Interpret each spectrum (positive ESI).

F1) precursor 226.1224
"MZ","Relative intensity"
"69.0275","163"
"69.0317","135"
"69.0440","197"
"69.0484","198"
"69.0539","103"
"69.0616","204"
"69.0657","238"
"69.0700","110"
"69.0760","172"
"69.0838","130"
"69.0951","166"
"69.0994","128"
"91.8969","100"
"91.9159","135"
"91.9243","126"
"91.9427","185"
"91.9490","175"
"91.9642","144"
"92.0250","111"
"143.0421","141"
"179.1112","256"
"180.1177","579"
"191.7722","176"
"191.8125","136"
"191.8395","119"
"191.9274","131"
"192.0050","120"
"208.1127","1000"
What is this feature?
Best ion formula, uncertain: C15H16NO+. Much of the strong signal is not assigned to this ion. Eluted at 1.6 min.

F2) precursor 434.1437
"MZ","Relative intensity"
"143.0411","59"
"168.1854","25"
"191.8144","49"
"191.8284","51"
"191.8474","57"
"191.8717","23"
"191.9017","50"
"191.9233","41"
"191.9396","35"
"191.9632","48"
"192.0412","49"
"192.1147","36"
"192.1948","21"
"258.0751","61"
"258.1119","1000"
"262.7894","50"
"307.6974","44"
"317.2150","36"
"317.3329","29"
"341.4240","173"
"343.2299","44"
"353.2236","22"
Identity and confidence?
Neutral losses: C6H8O6 to 258.1119. Formula candidates: C21H24NO9+ (score 0.28, explains 32%). Eluted at 2.0 min.

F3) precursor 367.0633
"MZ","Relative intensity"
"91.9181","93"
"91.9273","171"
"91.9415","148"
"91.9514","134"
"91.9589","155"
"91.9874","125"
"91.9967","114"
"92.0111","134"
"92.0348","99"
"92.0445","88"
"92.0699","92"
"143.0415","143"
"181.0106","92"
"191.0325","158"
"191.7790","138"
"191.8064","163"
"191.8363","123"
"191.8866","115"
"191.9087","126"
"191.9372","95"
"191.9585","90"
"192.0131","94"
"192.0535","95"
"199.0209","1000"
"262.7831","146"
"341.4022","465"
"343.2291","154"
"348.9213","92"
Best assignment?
Ion C14H16NaO10+, likely [M+Na]+ of C14H16O10; structure open. Much of the strong signal is not assigned to this ion. Eluted at 2.6 min.

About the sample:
Organism or sample type: Homo sapiens
MS platform: LTQ Orbitrap
Treatment: blueberry (Vaccinium corymbosum) supplement
Method: positive ionization, DDA, LTQ Orbitrap
Time: 48 h
Material: urine
Project: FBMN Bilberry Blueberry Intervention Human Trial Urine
